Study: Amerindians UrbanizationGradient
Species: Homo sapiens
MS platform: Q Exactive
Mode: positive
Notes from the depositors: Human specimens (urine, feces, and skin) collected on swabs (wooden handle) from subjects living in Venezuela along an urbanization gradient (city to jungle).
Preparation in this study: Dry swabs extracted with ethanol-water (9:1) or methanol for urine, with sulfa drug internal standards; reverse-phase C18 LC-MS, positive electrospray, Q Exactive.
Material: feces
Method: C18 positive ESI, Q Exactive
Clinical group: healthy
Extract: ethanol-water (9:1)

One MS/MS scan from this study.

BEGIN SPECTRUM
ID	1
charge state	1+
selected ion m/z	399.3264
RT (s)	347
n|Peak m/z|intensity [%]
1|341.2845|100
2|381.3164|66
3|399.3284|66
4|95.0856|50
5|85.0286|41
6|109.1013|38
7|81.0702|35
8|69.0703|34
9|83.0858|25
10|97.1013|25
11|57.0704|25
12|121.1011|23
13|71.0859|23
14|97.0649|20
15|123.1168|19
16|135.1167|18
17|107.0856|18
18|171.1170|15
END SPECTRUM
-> Best ion formula, uncertain: C27H43O2+. A better scan would help confirm this. Estimated probability 0.83.
Peak assignments: 57.0704 C4H9+; 69.0703 C5H9+; 71.0859 C5H11+; 81.0702 C6H9+; 83.0858 C6H11+; 85.0286 C4H5O2+; 95.0856 C7H11+; 97.0649 C6H9O+; 97.1013 C7H13+; 107.0856 C8H11+; 109.1013 C8H13+; 123.1168 C9H15+; 135.1167 C10H15+; 171.1170 C13H15+; 341.2845 C24H37O+; 381.3164 C27H41O+; 399.3284 C27H43O2+ (precursor)
